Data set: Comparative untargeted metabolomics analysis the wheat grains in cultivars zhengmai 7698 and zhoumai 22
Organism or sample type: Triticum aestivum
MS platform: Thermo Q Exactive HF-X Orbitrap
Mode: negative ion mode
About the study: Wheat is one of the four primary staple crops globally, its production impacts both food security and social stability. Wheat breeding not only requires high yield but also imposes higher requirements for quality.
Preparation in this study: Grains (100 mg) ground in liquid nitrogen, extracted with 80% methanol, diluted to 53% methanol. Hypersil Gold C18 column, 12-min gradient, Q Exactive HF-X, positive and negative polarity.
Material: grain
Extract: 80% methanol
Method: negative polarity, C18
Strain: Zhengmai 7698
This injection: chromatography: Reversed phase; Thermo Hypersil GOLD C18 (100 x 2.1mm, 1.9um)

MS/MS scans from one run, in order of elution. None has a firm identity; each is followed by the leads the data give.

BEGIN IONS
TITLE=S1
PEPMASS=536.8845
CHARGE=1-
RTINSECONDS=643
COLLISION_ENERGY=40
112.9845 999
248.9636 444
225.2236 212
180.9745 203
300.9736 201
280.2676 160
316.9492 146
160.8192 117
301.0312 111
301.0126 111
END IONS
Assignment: Reads as inorganic or metal-containing ion. Confidence 0.80. The spectrum may be mixed.

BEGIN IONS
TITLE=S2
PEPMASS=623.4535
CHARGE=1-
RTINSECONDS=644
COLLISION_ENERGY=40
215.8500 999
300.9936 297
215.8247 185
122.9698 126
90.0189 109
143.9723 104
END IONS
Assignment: Ion formula probably C36H63O8-. This scan alone may not settle the call. Some main peaks are unassigned, so the spectrum may be mixed.

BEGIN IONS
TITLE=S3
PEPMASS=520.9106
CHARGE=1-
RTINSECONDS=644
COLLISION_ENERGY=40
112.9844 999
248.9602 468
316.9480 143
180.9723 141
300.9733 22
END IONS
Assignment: Reads as inorganic or metal-containing ion. Confidence 0.80.

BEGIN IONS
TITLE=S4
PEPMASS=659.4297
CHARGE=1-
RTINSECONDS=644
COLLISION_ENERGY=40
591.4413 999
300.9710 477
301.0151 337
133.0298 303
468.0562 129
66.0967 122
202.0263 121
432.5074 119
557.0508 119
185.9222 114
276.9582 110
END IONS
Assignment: Ion formula probably C40H60NaO6-. This ion alone may not settle the call. The spectrum may be mixed.

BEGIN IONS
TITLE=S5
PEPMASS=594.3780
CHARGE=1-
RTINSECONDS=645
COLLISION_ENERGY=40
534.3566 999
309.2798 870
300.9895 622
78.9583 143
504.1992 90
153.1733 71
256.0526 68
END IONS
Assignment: Ion formula C29H57NO9P-; adduct and structure open.

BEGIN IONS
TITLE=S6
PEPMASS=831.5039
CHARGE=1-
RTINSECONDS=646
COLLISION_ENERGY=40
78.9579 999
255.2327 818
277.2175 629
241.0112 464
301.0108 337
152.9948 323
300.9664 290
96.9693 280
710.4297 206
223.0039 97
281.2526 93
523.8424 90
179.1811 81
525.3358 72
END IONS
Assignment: Ion C43H76O13P-, likely [M-H]- of C43H77O13P; structure open.

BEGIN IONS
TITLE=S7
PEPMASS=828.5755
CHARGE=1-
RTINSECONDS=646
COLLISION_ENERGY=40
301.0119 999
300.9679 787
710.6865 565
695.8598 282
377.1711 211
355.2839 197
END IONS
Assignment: Ion formula probably C45H83NO10P-. Some main peaks are unassigned, so the spectrum may be mixed.

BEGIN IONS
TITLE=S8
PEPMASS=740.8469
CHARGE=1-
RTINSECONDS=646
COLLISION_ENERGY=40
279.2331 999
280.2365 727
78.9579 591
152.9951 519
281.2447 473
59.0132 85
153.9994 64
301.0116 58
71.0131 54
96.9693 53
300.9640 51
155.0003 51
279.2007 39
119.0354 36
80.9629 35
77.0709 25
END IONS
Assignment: No annotation. The spectrum may be mixed.

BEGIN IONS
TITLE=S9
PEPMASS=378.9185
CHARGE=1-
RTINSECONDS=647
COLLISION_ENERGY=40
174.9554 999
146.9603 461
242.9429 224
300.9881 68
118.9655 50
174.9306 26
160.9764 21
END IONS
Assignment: Reads as inorganic or metal-containing ion. Confidence 0.80.

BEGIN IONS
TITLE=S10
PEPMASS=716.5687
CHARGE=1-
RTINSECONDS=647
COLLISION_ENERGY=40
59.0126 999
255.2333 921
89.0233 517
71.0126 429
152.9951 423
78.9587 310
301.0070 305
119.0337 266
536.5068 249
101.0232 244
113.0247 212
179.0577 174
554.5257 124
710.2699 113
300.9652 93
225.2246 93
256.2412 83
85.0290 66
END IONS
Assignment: Probably HexCer 34:0;O3, C40H79NO9, as [M-H]-. This scan alone may not settle the call. Confidence 0.73.
Assigned peaks: 554.5257 = C38H68NO-; 179.0577 = C9H9NO3-•; 119.0337 = C4H7O4-; 101.0232 = C4H5O3-; 89.0233 = C3H5O3-; 85.0290 = C4H5O2-; 71.0126 = C3H3O2-; 59.0126 = C2H3O2-

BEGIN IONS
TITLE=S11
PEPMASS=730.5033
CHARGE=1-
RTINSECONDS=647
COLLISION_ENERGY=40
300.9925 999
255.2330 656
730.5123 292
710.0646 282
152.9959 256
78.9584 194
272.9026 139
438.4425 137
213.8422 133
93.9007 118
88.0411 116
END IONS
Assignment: Ion formula probably C39H73NO9P-. This ion alone may not settle the call.

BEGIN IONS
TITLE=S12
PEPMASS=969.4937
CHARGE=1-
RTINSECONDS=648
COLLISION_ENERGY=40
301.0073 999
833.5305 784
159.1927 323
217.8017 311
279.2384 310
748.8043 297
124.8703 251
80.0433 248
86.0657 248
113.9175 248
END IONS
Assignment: Tentatively the lipid PI 36:5 (C45H77O13P, [M+CF3COO]-). This ion alone may not settle the call. Confidence 0.60.
Assigned peaks: 833.5305 = C45H76F3O10-

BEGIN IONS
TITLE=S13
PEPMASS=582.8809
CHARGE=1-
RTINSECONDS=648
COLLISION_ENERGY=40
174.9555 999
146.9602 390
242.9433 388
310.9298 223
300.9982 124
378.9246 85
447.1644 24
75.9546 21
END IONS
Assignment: Reads as inorganic or metal-containing ion. Confidence 0.80.

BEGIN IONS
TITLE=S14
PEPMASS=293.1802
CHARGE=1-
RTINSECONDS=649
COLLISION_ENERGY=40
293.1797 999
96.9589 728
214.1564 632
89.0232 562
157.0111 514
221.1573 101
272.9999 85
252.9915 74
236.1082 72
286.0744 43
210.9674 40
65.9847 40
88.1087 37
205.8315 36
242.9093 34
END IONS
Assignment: Formula candidates: C14H29O4S- 0.21. The spectrum may be mixed.

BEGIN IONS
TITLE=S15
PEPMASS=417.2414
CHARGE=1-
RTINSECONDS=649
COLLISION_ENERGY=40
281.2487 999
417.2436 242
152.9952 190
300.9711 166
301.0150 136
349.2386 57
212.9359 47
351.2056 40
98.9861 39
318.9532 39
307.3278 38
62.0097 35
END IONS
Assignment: Ion C21H38O6P-, likely [M-H]- of C21H39O6P; structure open.

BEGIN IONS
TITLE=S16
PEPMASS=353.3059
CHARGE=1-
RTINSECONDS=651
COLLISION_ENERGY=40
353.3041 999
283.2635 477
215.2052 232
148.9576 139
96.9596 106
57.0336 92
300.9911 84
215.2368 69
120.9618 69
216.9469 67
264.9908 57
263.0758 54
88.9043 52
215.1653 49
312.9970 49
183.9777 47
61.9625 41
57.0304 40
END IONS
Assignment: Ion formula probably C22H41O3-.

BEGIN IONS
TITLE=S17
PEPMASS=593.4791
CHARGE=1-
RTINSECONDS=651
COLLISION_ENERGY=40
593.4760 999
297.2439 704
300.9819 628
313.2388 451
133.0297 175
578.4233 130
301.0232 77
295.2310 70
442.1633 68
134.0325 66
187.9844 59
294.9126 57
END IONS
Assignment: Ion formula probably C36H65O6-.

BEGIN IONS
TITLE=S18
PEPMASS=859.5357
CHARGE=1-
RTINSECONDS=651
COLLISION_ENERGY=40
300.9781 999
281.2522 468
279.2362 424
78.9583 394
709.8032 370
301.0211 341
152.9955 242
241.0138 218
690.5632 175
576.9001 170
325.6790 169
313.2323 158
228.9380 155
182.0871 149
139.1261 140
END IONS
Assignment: Ion formula C45H80O13P-; adduct and structure open.

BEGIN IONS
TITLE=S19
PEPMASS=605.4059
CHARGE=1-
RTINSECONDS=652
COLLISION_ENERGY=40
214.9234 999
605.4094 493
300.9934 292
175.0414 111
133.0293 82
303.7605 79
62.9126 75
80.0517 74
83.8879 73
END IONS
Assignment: Ion formula probably C35H57O8-. Some main peaks are unassigned, so the spectrum may be mixed.

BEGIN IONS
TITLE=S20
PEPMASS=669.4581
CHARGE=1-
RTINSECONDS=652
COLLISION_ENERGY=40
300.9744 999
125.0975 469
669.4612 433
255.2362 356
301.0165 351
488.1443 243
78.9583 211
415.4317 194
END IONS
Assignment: Ion formula probably C37H65O10-. This ion alone may not settle the call. Some main peaks are unassigned, so the spectrum may be mixed.

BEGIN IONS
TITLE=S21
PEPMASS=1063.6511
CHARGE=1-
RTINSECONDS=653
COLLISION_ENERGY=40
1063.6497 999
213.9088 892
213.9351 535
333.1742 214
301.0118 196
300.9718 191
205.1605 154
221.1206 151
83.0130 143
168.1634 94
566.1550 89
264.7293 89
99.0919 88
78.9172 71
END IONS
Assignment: No confident match or formula.

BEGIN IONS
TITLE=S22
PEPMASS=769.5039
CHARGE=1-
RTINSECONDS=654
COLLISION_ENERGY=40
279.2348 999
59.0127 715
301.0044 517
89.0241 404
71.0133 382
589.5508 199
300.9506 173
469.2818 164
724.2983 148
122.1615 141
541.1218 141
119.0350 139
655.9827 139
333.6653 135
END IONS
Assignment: Ion formula probably C42H74O10P-. This scan alone may not settle the call. The spectrum may be mixed.

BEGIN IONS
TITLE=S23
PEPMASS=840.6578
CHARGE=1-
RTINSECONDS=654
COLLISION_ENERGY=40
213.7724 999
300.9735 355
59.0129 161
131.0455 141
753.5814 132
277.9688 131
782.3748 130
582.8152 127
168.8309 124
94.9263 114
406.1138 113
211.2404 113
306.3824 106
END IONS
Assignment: Ion formula probably C48H90NO10-. Some main peaks are unassigned, so the spectrum may be mixed.

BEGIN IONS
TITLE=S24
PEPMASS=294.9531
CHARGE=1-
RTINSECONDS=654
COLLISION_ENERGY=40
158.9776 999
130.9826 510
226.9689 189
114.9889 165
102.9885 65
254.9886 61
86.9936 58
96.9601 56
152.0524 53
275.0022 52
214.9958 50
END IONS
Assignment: Reads as inorganic or metal-containing ion. Confidence 0.80. The spectrum may be mixed.

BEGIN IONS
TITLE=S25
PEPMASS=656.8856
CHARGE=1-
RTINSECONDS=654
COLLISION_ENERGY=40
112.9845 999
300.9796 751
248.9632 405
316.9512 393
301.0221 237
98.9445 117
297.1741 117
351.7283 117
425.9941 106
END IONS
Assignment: Reads as inorganic or metal-containing ion. This scan alone may not settle the call. Confidence 0.78.
